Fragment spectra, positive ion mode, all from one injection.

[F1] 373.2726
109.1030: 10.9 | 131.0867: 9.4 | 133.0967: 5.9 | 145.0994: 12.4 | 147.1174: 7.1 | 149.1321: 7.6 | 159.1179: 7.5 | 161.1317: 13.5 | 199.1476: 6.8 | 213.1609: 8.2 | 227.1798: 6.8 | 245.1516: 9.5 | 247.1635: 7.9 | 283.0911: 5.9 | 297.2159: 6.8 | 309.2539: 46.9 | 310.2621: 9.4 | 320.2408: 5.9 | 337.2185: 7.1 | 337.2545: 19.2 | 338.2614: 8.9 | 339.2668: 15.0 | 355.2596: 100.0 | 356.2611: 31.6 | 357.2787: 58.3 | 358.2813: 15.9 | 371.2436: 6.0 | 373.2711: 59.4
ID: By mass alone: 161.1317 C12H17+, 149.1321 C11H17+, 147.1174 C11H15+, 133.0967 C5H13N2O2+. No formula scored well. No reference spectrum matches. Observed at 385 s.

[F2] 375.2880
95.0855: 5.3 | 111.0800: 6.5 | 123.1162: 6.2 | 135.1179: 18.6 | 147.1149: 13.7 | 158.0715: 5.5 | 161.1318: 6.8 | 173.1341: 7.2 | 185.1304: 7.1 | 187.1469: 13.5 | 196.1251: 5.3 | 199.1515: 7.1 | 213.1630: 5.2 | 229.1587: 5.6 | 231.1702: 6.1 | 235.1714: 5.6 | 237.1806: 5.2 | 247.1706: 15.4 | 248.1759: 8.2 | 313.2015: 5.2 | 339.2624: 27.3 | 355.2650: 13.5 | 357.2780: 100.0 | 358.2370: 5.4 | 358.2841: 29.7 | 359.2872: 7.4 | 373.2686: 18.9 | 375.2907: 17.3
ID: Composition C24H39O3+; not identified further. Observed at 379 s.

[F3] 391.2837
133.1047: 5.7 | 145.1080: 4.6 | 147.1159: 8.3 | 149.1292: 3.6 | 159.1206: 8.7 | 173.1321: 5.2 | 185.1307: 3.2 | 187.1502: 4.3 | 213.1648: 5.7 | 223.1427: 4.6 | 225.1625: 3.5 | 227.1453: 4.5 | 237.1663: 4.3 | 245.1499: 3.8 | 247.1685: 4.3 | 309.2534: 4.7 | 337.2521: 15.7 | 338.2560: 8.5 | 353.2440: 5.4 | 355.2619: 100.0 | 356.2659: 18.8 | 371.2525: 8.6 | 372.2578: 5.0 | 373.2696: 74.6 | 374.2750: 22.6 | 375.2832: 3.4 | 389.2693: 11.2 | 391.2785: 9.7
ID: Composition C24H39O4+; not identified further. This scan alone may not settle the call. Observed at 379 s.

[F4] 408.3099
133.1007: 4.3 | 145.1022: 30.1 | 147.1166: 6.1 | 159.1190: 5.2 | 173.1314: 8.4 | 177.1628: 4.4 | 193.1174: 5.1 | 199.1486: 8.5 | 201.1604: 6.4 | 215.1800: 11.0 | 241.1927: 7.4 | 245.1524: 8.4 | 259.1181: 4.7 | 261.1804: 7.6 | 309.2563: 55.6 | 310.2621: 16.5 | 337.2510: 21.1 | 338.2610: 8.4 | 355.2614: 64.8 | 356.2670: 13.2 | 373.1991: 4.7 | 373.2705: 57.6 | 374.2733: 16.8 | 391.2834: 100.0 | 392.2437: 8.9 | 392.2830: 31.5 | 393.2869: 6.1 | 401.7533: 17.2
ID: Tentatively 12-Ketolithocholic acid, CC(CCC(=O)O)C1CCC2C3CCC4CC(O)CCC4(C)C3CC(=O)C12C or a related isomer (C24H38O4, [M+NH4]+). This scan alone may not settle the call. Confidence 0.52. Observed at 384 s.
Assigned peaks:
  133.1007 = C10H13+
  147.1166 = C11H15+
  177.1628 = C13H21+
  199.1486 = C15H19+
  215.1800 = C16H23+
  309.2563 = C23H33+
  337.2510 = C24H33O+
  355.2614 = C24H35O2+
  391.2834 = C24H39O4+
Ranked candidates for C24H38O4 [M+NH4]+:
  12-Ketolithocholic acid, CC(CCC(=O)O)C1CCC2C3CCC4CC(O)CCC4(C)C3CC(=O)C12C: 19%
  CC(CCC(=O)O)C1CCC2C3CC(=O)C4CC(O)CCC4(C)C3CCC12C: 7%
  3beta-Hydroxy-11-oxo-5beta-cholan-24-oic Acid, CC(CCC(=O)O)C1CCC2C3CCC4CC(O)CCC4(C)C3C(=O)CC12C: 4%
  not listed: 70%

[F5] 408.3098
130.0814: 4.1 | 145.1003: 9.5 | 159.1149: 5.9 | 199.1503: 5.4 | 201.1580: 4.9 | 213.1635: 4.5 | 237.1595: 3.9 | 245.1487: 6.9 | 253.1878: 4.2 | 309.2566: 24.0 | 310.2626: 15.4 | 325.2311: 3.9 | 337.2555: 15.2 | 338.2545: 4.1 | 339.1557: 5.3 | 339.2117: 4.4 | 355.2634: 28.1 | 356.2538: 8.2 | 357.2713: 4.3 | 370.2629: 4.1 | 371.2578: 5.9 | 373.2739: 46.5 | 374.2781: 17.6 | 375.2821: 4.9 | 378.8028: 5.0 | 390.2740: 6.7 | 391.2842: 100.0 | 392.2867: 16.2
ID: C24H42NO4+; most likely C24H38O4 as [M+NH4]+. No structure assigned. Class: Steroids and steroid derivatives. This scan alone may not settle the call. Confidence 0.87. Observed at 386 s.
Assigned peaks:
  145.1003 = C11H13+
  213.1635 = C16H21+
  309.2566 = C23H33+
  355.2634 = C24H35O2+
  373.2739 = C24H37O3+
  391.2842 = C24H39O4+
Ranked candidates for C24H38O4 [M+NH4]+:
  3a,7k-chenodeoxy-cholic-acid, CC(CCC(=O)O)C1CCC2C3C(=O)CC4CC(O)CCC4(C)C3CCC12C: 9%
  12-Ketolithocholic acid, CC(CCC(=O)O)C1CCC2C3CCC4CC(O)CCC4(C)C3CC(=O)C12C: 6%
  3beta-Hydroxy-11-oxo-5beta-cholan-24-oic Acid, CC(CCC(=O)O)C1CCC2C3CCC4CC(O)CCC4(C)C3C(=O)CC12C: 5%
  not listed: 80%

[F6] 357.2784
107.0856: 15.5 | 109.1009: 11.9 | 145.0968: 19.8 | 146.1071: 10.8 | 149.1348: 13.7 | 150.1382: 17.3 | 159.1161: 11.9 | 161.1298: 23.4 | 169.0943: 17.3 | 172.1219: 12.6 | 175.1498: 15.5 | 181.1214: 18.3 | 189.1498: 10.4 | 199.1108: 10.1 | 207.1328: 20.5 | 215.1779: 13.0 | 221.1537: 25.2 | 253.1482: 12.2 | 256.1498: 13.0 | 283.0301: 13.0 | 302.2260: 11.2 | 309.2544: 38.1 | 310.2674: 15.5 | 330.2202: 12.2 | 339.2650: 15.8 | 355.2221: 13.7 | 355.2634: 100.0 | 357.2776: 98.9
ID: Composition C24H37O2+; not identified further. Observed at 386 s.

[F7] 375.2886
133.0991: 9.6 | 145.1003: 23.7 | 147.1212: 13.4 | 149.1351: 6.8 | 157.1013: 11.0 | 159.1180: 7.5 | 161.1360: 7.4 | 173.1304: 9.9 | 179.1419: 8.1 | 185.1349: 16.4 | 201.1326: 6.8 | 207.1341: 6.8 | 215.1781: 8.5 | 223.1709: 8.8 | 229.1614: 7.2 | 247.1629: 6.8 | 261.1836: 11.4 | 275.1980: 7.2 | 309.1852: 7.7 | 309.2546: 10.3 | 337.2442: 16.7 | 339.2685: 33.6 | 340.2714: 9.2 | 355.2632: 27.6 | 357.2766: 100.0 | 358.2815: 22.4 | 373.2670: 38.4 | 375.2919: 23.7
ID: Composition C24H39O3+; not identified further. Observed at 381 s.

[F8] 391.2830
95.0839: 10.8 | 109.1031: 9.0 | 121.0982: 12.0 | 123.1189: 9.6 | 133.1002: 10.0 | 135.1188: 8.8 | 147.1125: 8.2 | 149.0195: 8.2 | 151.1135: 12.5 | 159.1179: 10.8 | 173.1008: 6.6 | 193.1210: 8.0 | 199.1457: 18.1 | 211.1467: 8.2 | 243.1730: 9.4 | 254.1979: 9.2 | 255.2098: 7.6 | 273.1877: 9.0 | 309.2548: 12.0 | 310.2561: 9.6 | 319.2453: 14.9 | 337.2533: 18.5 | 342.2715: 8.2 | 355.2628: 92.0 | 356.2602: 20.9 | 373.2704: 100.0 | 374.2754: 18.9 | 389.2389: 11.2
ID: Composition C24H39O4+; not identified further. Observed at 380 s.

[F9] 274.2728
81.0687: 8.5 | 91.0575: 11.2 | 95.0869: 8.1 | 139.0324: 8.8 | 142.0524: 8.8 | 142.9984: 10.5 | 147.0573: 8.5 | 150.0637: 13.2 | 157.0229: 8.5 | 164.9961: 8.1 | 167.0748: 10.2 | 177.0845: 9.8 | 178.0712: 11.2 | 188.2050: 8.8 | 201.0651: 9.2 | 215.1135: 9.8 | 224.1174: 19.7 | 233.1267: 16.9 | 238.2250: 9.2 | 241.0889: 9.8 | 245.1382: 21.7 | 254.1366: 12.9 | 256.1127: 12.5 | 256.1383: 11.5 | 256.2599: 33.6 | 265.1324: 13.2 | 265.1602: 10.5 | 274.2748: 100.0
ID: Best ion formula, uncertain: C16H36NO2+. Some main peaks are unassigned, so the spectrum may be mixed. Observed at 388 s.

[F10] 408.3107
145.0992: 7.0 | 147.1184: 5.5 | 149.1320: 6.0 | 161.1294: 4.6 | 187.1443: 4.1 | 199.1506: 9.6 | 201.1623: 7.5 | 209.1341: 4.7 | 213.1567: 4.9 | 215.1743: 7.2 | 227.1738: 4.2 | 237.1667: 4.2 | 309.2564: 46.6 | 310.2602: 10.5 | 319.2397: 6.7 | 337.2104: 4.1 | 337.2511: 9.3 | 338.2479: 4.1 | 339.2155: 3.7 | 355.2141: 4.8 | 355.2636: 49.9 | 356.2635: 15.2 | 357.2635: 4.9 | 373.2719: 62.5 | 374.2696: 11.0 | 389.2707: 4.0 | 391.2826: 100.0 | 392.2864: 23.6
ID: [M+NH4]+ of C24H38O4; best candidate, uncertain: 12-Ketolithocholic acid, CC(CCC(=O)O)C1CCC2C3CCC4CC(O)CCC4(C)C3CC(=O)C12C. Confidence 0.55. Observed at 385 s.
Assigned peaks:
  149.1320 = C11H17+
  309.2564 = C23H33+
  337.2511 = C24H33O+
  338.2479 = C23H32NO+
  355.2636 = C24H35O2+
  373.2719 = C24H37O3+
  374.2696 = C23H36NO3+
  391.2826 = C24H39O4+
Ranked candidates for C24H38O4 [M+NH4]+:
  12-Ketolithocholic acid, CC(CCC(=O)O)C1CCC2C3CCC4CC(O)CCC4(C)C3CC(=O)C12C: 55%
  7beta-Hydroxy-12-oxo-5beta-cholan-24-oic Acid, CC(CCC(=O)O)C1CCC2C3C(O)CC4CCCCC4(C)C3CC(=O)C12C: 7%
  3a,7k-chenodeoxy-cholic-acid, CC(CCC(=O)O)C1CCC2C3C(=O)CC4CC(O)CCC4(C)C3CCC12C: 6%
  not listed: 32%

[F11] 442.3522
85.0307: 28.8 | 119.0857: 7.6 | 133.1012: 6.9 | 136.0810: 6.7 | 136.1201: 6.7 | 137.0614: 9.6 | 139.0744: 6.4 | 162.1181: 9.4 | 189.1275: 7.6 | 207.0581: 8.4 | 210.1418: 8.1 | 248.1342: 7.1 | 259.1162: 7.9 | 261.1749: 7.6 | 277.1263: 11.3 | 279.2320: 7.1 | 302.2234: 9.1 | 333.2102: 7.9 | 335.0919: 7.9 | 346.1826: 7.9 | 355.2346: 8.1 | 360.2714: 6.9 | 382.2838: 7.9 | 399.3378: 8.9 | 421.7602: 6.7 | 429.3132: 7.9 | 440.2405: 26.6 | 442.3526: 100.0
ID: Best ion formula, uncertain: C25H48NO5+. This scan alone may not settle the call. Observed at 378 s.

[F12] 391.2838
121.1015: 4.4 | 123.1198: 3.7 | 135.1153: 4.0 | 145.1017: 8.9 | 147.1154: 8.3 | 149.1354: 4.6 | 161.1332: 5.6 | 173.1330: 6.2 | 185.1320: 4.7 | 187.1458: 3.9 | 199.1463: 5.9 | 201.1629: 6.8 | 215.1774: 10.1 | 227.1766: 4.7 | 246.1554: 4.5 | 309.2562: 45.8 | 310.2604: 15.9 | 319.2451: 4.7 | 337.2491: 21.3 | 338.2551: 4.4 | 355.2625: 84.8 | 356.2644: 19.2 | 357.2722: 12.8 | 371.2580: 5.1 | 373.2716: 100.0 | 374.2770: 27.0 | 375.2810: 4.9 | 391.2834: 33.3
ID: [M+H]+ of C24H38O4; best candidate, uncertain: 12-Ketolithocholic acid, CC(CCC(=O)O)C1CCC2C3CCC4CC(O)CCC4(C)C3CC(=O)C12C. Confidence 0.53. Observed at 381 s.
Assigned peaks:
  121.1015 = C9H13+
  145.1017 = C11H13+
  161.1332 = C12H17+
  173.1330 = C13H17+
  185.1320 = C14H17+
  201.1629 = C15H21+
  309.2562 = C23H33+
  355.2625 = C24H35O2+
  373.2716 = C24H37O3+
  391.2834 = precursor
Ranked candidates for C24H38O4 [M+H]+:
  12-Ketolithocholic acid, CC(CCC(=O)O)C1CCC2C3CCC4CC(O)CCC4(C)C3CC(=O)C12C: 53%
  CC(CCC(=O)O)C1CCC2C3CCC4CCCCC4(C)C3C(=O)C(O)C12C: 7%
  3beta-Hydroxy-11-oxo-5beta-cholan-24-oic Acid, CC(CCC(=O)O)C1CCC2C3CCC4CC(O)CCC4(C)C3C(=O)CC12C: 4%
  3a,7k-chenodeoxy-cholic-acid, CC(CCC(=O)O)C1CCC2C3C(=O)CC4CC(O)CCC4(C)C3CCC12C: 4%
  7beta-Hydroxy-12-oxo-5beta-cholan-24-oic Acid, CC(CCC(=O)O)C1CCC2C3C(O)CC4CCCCC4(C)C3CC(=O)C12C: 4%
  not listed: 28%

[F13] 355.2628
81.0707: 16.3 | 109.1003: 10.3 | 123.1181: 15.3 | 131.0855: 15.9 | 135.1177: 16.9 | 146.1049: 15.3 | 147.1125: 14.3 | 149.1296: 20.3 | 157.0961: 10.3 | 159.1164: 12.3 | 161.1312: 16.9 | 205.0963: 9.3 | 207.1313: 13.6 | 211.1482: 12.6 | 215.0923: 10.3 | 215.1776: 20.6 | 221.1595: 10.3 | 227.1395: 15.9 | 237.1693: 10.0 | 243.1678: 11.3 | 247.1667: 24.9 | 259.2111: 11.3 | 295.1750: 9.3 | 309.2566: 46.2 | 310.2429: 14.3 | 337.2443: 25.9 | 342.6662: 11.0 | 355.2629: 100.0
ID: Best ion formula, uncertain: C24H35O2+. May be an in-source fragment. Observed at 385 s.

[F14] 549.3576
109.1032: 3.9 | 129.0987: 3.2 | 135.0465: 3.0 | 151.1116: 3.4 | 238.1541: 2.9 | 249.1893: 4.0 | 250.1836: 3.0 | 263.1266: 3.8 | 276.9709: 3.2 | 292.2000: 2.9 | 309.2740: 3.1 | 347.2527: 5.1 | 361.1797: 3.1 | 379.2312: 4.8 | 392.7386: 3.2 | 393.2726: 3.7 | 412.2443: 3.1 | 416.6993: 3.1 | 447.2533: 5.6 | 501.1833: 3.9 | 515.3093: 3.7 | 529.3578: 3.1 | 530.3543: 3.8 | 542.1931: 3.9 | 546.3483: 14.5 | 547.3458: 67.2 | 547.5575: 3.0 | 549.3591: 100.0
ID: Best ion formula, uncertain: C36H45N4O+. Observed at 388 s.

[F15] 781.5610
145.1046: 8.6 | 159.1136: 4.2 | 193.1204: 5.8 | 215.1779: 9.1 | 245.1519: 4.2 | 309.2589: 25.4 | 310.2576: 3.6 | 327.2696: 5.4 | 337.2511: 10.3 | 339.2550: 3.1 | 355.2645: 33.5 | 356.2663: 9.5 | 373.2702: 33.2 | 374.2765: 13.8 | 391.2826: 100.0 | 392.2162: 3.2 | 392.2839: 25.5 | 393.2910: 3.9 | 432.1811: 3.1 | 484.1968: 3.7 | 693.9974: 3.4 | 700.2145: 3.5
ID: Composition C48H77O8+; not identified further. This scan alone may not settle the call. Confidence 0.97. Observed at 386 s.
Assigned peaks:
  309.2589 = C23H33+
  327.2696 = C23H35O+
  337.2511 = C24H33O+
  355.2645 = C24H35O2+
  391.2826 = C24H39O4+

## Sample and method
Source: Mus musculus
Instrument: maXis
Preparation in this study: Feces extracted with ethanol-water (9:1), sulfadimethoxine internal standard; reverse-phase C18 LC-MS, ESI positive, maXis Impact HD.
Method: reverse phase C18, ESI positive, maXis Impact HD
Health: T1d, NASH driven HCC, no IgA
Material: feces
Time: 6 months
Antibiotics: none
Extract: ethanol-water (9:1)
Genotype: Iga knockout
Treatment: high-fat diet
Strain: C57Bl/6
Dataset: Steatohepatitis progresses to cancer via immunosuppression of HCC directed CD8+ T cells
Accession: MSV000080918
